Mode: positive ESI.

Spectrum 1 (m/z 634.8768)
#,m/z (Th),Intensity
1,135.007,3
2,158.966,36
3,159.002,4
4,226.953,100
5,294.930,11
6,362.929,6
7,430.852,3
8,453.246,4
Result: Likely inorganic or metal-containing ion. RT = 10.8 min

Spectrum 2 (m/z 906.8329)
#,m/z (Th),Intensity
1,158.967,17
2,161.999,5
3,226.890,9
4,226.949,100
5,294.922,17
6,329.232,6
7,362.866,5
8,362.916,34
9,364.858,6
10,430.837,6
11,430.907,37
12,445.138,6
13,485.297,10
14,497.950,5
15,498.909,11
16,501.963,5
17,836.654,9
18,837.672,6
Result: Reads as salt cluster ion (C13H13O26Na14+). A better scan would help confirm this. RT = 11.0 min

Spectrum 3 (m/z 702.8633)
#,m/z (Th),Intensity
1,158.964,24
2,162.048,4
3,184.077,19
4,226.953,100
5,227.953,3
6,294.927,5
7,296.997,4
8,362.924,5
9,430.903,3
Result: Reads as salt cluster ion (C7H14O21P2Na9+). A better scan would help confirm this. RT = 11.1 min

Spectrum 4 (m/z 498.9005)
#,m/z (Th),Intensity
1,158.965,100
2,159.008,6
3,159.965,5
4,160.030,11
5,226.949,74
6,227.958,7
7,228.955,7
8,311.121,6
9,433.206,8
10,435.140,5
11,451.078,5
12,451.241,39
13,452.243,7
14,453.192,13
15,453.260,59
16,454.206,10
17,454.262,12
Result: Likely inorganic or metal-containing ion. A better scan would help confirm this. RT = 11.1 min

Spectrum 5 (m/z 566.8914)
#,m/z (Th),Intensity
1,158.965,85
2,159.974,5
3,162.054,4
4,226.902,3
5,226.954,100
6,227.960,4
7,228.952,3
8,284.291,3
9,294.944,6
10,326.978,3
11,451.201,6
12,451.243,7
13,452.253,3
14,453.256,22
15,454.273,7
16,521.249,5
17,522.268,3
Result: Likely inorganic or metal-containing ion. A better scan would help confirm this. RT = 11.2 min

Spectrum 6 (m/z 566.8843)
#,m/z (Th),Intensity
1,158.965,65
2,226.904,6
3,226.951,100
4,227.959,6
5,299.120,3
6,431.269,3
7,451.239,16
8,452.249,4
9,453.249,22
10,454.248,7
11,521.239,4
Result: Likely inorganic or metal-containing ion. RT = 11.3 min

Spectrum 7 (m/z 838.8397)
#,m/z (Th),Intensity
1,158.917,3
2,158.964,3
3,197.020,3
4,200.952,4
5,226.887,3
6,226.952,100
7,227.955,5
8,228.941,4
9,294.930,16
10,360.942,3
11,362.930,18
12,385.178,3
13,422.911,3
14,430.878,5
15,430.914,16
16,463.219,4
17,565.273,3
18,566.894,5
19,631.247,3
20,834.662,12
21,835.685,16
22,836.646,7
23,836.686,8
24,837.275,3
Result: Reads as salt cluster ion (C12H8O20F6Na11+). A better scan would help confirm this. RT = 11.3 min

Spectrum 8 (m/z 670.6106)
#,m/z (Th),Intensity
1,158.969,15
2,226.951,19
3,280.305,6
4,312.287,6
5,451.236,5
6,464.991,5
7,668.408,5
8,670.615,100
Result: Likely inorganic or metal-containing ion. A better scan would help confirm this. RT = 11.4 min

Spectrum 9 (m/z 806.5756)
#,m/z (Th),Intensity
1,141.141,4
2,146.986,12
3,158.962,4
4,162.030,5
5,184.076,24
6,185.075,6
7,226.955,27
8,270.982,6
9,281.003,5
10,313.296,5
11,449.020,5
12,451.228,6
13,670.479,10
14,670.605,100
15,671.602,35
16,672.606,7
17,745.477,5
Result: Tentatively the lipid PC 38:6 (C46H80NO8P, [M+H]+). A better scan would help confirm this. RT = 11.5 min.
Peak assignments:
  146.986: C4H4O4P+
  162.030: C5H9NO3P+
  451.228: C24H36O6P+
  671.602: C44H79O4+ loss of C2H2NO4P

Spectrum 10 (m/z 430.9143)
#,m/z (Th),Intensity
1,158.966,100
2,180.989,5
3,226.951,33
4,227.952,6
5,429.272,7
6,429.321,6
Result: Reads as salt cluster ion (C6O6F9Na4+). RT = 11.6 min

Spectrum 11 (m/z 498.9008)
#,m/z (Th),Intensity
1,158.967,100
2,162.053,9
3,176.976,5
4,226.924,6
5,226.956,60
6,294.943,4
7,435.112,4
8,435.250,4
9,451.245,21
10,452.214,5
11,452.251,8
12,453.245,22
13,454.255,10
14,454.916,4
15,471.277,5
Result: Likely inorganic or metal-containing ion. A better scan would help confirm this. RT = 11.6 min

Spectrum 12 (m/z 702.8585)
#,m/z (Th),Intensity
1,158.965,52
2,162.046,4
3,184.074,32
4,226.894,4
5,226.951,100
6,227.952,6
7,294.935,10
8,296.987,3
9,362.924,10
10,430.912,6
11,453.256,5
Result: Reads as salt cluster ion (C7H14O21P2Na9+). RT = 11.7 min

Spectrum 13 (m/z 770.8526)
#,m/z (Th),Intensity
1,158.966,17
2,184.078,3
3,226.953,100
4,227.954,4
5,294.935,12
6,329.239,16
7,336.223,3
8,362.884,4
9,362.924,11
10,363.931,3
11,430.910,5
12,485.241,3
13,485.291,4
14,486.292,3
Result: Reads as salt cluster ion (C11H7O18F6Na10+). RT = 11.7 min

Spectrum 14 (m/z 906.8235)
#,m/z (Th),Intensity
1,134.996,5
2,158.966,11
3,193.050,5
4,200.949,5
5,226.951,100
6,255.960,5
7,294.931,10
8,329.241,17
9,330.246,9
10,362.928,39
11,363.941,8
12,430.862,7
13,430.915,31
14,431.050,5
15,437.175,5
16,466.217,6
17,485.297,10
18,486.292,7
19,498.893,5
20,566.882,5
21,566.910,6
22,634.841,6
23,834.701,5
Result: Reads as salt cluster ion (C13H13O26Na14+). RT = 11.7 min

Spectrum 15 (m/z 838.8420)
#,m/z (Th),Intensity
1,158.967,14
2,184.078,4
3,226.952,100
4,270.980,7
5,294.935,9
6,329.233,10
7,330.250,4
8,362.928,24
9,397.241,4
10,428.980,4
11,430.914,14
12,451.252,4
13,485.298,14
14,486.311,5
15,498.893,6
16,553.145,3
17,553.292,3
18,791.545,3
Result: Reads as salt cluster ion (C12H8O20F6Na11+). RT = 11.8 min

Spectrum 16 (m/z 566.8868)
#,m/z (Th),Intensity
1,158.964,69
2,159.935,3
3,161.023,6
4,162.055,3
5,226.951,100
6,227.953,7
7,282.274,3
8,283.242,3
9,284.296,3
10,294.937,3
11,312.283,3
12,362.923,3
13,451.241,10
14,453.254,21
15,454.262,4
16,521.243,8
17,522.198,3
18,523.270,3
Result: Likely inorganic or metal-containing ion. RT = 11.8 min

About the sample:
Source given for the study: animalia
Acquired on: maXis
Preparation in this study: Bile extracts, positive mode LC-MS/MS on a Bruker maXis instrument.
Method: positive mode LC-MS/MS, maXis
Material: bile
Data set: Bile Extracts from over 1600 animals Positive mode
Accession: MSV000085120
